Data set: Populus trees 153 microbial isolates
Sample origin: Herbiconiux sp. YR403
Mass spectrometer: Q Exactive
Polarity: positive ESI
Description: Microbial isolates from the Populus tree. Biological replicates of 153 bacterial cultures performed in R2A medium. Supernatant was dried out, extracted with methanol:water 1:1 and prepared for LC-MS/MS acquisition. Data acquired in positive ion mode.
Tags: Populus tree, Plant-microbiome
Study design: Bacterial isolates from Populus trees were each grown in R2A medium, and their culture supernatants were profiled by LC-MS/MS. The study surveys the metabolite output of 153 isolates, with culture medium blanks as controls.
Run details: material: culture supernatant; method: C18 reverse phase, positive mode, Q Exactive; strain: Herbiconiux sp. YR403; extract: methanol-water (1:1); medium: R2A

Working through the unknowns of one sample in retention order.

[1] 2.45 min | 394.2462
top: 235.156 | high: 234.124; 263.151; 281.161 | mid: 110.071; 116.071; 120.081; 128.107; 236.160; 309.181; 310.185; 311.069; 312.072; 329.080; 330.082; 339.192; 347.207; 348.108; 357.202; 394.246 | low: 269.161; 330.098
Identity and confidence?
Low-mass fragments fit 128.107 C7H14NO+, 120.081 C8H10N+, 116.071 C5H10NO2+, 110.071 C5H8N3+.

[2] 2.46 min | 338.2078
top: 167.154 [C10H19N2+ (loss of C7H9NO4)]; 195.149 [C11H19N2O+ (loss of C6H9NO3)]; 223.144 [C12H19N2O2+ (loss of C5H9NO2)] | mid: 128.071 [C6H10NO2+]; 168.158; 196.153; 224.148; 241.155 [C12H21N2O3+ (loss of C5H7NO)]; 338.208 [precursor] | low: 100.076; 144.102; 206.081
What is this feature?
C17H28N3O4+; most likely C17H27N3O4 as [M+H]+. No structure assigned. Class: Carboxylic acids and derivatives.

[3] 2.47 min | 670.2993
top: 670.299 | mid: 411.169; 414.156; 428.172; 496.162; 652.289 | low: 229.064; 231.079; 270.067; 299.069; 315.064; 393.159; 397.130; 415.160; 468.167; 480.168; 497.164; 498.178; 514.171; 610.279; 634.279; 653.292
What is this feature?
Precursor loses H2O to 652.289, 2 H2O to 634.279, C2H4O2 to 610.279.

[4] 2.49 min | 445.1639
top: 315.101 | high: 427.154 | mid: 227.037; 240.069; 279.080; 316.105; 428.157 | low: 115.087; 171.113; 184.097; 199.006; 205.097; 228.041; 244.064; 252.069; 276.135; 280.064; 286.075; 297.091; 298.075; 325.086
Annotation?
Precursor loses H2O to 427.154. Ranked ion formulas (unconfirmed): C19H29N2O8S+ 0.78. The first would be C19H28N2O8S as [M+H]+. Under C19H29N2O8S+: fragment formulas: 427.154 C19H27N2O7S+, 315.101 C13H19N2O5S+, 279.080 C13H15N2O3S+, 244.064 C10H14NO4S+, 240.069 C11H14NO3S+, 227.037 C10H11O4S+.

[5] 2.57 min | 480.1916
top: 159.092 [C10H11N2+]; 245.092 | high: 262.119 [C13H16N3O3+] | mid: 132.081 [C9H10N+]; 143.082 [C6H11N2O2+]; 191.085; 192.102 [C11H14NO2+]; 246.096 | low: 104.053; 110.071; 120.081; 144.081; 160.095; 170.060; 187.087; 217.137 [C10H21N2OS+]; 219.080; 237.124; 244.096 [C6H18N3O5S+]; 263.123; 337.224; 379.162
Annotation?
C21H30N5O6S+; most likely C21H29N5O6S as [M+H]+. No structure assigned.
Ranked candidates for C21H29N5O6S [M+H]+: 0.10 CSCCC(NC(=O)C(N)CO)C(=O)NC(Cc1c[nH]c2ccccc12)C(=O)NCC(=O)O (in silico); 0.03 CSCCC(N)C(=O)NC(CO)C(=O)NC(Cc1c[nH]c2ccccc12)C(=O)NCC(=O)O (in silico); 0.87 not listed

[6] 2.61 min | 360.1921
top: 217.134 [C13H17N2O+ (loss of C6H9NO3)] | high: 245.129 [C14H17N2O2+ (loss of C5H9NO2)] | mid: 116.071 [C5H10NO2+]; 120.081 [C8H10N+]; 218.137; 263.139 [C14H19N2O3+ (loss of C5H7NO)] | low: 201.124; 246.132; 360.192 [precursor]
Annotation?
[M+H]+ of C19H25N3O4; probably Pro-Phe-Pro, O=C(NC(Cc1ccccc1)C(=O)N1CCCC1C(=O)O)C1CCCN1 or a near isomer.
Ranked candidates for C19H25N3O4 [M+H]+: 0.73 Pro-Phe-Pro, O=C(NC(Cc1ccccc1)C(=O)N1CCCC1C(=O)O)C1CCCN1; 0.08 Phe-Pro-Pro, NC(Cc1ccccc1)C(=O)N1CCCC1C(=O)N1CCCC1C(=O)O; 0.19 not listed

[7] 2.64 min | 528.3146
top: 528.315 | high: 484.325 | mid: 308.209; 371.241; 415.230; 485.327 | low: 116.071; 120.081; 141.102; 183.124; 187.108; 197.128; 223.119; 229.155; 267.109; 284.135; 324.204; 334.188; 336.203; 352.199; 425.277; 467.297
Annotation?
Precursor loses CO2 to 484.325. Low-mass fragments fit 141.102 C7H13N2O+.

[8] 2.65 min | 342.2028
top: 118.086 [C5H12NO2+]; 197.129 [C10H17N2O2+ (loss of C6H11NO3)] | high: 112.051 [C4H6N3O+] | mid: 111.044 [C6H7O2+]; 129.066 [C5H9N2O2+]; 198.132; 225.124 [C11H17N2O3+ (loss of C5H11NO2)] | low: 101.060; 116.071; 119.090; 126.055; 126.066; 169.134; 183.149; 211.144; 229.155; 231.123; 231.171
Annotation?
Ion formula probably C16H28N3O5+.

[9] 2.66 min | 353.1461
top: 111.044 [C6H7O2+] | high: 137.046 [C5H5N4O+] | mid: 101.060 [C5H9O2+]; 129.055 [C6H9O3+]; 217.107 [C10H17O5+ (loss of C5H4N4O)] | low: 112.047; 164.093; 199.097
What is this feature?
Ion formula probably C15H21N4O6+.

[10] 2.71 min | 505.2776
top: 461.288 [C23H37N6O4+ (loss of CO2)] | high: 175.119 [C6H15N4O2+]; 259.181 [C16H23N2O+] | mid: 146.097 [C10H12N+]; 158.093 [C6H12N3O2+]; 287.176 [C17H23N2O2+]; 322.188 [C15H24N5O3+ (loss of C9H13NO3)]; 331.177 [C17H23N4O3+ (loss of C7H14N2O3)]; 400.235 [C21H30N5O3+ (loss of C3H7NO3)]; 444.261 [C23H34N5O4+ (loss of CH3NO2)]; 462.291 | low: 112.087; 112.112; 116.071; 120.081; 233.165; 247.144; 260.161; 260.184; 261.160; 305.161; 418.245
What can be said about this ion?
C24H37N6O6+; most likely C24H36N6O6 as [M+H]+. No structure assigned.

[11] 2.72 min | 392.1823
top: 136.076 [C8H10NO+]; 211.108 [C10H15N2O3+ (loss of C9H11NO3)] | high: 182.081 [C9H12NO3+] | mid: 149.024 [C8H5O3+]; 165.055 [C9H9O3+]; 169.097 [C8H13N2O2+]; 311.197 | low: 116.071; 119.049; 120.081 [C8H10N+]; 137.079; 141.102; 148.061; 150.059; 152.107 [C9H14NO+]; 166.058; 166.123; 183.085; 212.112; 231.171; 307.074; 312.200
What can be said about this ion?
C19H26N3O6+; most likely C19H25N3O6 as [M+H]+. No structure assigned.

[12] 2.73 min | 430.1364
top: 430.136 [precursor] | high: 296.078 [C14H10N5O3+ (loss of C5H10O4)] | mid: 412.126 [C19H18N5O6+ (loss of H2O)] | low: 297.082; 338.088; 394.115; 413.129
Best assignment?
[M+H]+ of C19H19N5O7; best candidate, uncertain: O=c1[nH]c(=O)c2nc(-c3c[nH]c4ccccc34)c(=O)n(CC(O)C(O)C(O)CO)c2[nH]1.
Ranked candidates for C19H19N5O7 [M+H]+: 0.63 O=c1[nH]c(=O)c2nc(-c3c[nH]c4ccccc34)c(=O)n(CC(O)C(O)C(O)CO)c2[nH]1; 0.37 not listed

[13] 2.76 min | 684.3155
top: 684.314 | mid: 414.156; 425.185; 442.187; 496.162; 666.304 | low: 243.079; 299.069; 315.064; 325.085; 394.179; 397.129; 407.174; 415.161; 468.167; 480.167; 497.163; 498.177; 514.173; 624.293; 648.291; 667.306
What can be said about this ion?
Precursor loses H2O to 666.304. Ranked ion formulas (unconfirmed): C38H47NNaO9+ 0.25.

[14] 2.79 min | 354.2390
top: 167.154 [C10H19N2+ (loss of C8H13NO4)]; 195.149 [C11H19N2O+ (loss of C7H13NO3)]; 223.144 [C12H19N2O2+ (loss of C6H13NO2)] | mid: 116.071 [C5H10NO2+]; 137.046; 144.066 [C6H10NO3+]; 168.158; 192.102 [C11H14NO2+ (loss of C7H18N2O2)]; 196.153; 200.092 [C9H14NO4+ (loss of C9H18N2)]; 211.144 [C11H19N2O2+ (loss of C7H13NO2)]; 218.103; 224.148; 257.186 [C13H25N2O3+ (loss of C5H7NO)]; 354.239 [precursor] | low: 111.044 [C6H7O2+]; 120.081; 126.055; 207.113; 208.097; 313.104; 319.129
Identity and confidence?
C18H32N3O4+; most likely C18H31N3O4 as [M+H]+. No structure assigned.

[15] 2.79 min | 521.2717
top: 477.283 [C23H37N6O5+ (loss of CO2)] | high: 364.198 [C17H26N5O4+ (loss of C7H11NO3)]; 521.272 [precursor] | mid: 141.102 [C7H13N2O+]; 183.124 [C8H15N4O+]; 213.124 [C10H17N2O3+]; 231.114 [C13H15N2O2+]; 259.108 [C14H15N2O3+]; 286.119 [C15H16N3O3+]; 301.166 [C16H21N4O2+]; 321.181 [C17H25N2O4+]; 329.161; 418.234 [C22H32N3O5+ (loss of C2H5N3O2)]; 460.256 [C23H34N5O5+ (loss of CH3NO2)]; 478.286 | low: 112.087; 120.081 [C8H10N+]; 140.082; 259.144 [C15H19N2O2+]; 261.088; 346.188; 347.172
What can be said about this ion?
Ion formula probably C24H37N6O7+.

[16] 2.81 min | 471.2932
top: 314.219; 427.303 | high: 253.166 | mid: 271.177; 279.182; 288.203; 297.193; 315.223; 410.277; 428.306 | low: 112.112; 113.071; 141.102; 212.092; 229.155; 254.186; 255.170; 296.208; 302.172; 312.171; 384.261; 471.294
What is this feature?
Precursor loses CO2 to 427.303.

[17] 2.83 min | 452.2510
top: 234.124 [C12H16N3O2+]; 249.171 [C13H21N4O+] | high: 277.166 [C14H21N4O2+ (loss of C7H13NO4)]; 295.177 [C14H23N4O3+ (loss of C7H11NO3)] | mid: 110.071 [C5H8N3+]; 136.087 [C7H10N3+]; 235.128; 250.175; 269.161 [C12H21N4O3+ (loss of C9H13NO3)]; 347.208 [C18H27N4O3+ (loss of C3H7NO3)]; 408.261 [C20H34N5O4+ (loss of CO2)] | low: 112.112; 164.082 [C8H10N3O+]; 182.081; 231.161; 251.103 [C12H15N2O4+]; 251.151; 278.170; 296.180; 297.109 [C13H17N2O6+ (loss of C8H17N3)]; 390.250; 409.264
Identity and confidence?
Ion formula probably C21H34N5O6+.

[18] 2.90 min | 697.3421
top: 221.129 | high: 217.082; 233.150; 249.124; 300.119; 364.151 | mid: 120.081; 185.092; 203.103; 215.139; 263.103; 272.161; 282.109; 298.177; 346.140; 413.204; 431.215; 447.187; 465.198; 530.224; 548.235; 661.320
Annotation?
Precursor loses 2 H2O to 661.320. Low-mass fragments fit 120.081 C8H10N+.

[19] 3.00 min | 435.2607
top: 167.154 [C10H19N2+]; 223.144 [C12H19N2O2+]; 225.124 [C11H17N2O3+] | high: 195.149 [C11H19N2O+] | mid: 120.081 [C8H10N+]; 128.071 [C6H10NO2+]; 166.086 [C9H12NO2+]; 197.092 [C9H13N2O3+]; 224.148; 226.127; 261.135 [C13H17N4O2+ (loss of C9H18O3)]; 367.097; 418.175 | low: 116.071; 168.158; 183.092; 196.152; 213.124; 223.108 [C11H15N2O3+]; 254.114; 349.087; 435.260 [precursor]
Identity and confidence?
C22H35N4O5+; most likely C22H34N4O5 as [M+H]+. No structure assigned.

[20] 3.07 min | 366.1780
top: 164.093 [C7H10N5+] | mid: 150.078 [C6H8N5+]; 366.178 [precursor] | low: 165.097; 223.054; 251.137
Best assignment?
Ion formula probably C16H24N5O5+. This scan alone may not settle the call.

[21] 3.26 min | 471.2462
top: 312.156 [C14H22N3O5+ (loss of C7H13NO3)] | high: 132.102 [C6H14NO2+]; 211.108 [C10H15N2O3+]; 227.066 [C9H11N2O5+]; 294.145 [C14H20N3O4+ (loss of C7H15NO4)]; 340.151 [C15H22N3O6+ (loss of C6H13NO2)] | mid: 102.055 [C4H8NO2+]; 209.056 [C9H9N2O4+]; 245.186 [C12H25N2O3+]; 313.159 | low: 136.076; 181.061; 184.097; 212.092 [C10H14NO4+]; 228.070; 243.134; 266.151 [C13H20N3O3+]; 277.118; 295.148; 341.153; 407.229; 425.239
What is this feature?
Ion formula probably C21H35N4O8+.

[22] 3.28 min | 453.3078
top: 223.144 [C12H19N2O2+] | high: 167.154 [C10H19N2+]; 195.149 [C11H19N2O+] | mid: 224.148; 336.228 [C18H30N3O3+ (loss of C5H11NO2)] | low: 168.158; 196.153; 211.181; 239.175; 308.233; 337.232; 453.308 [precursor]
Best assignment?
C23H41N4O5+; most likely C23H40N4O5 as [M+H]+. No structure assigned.
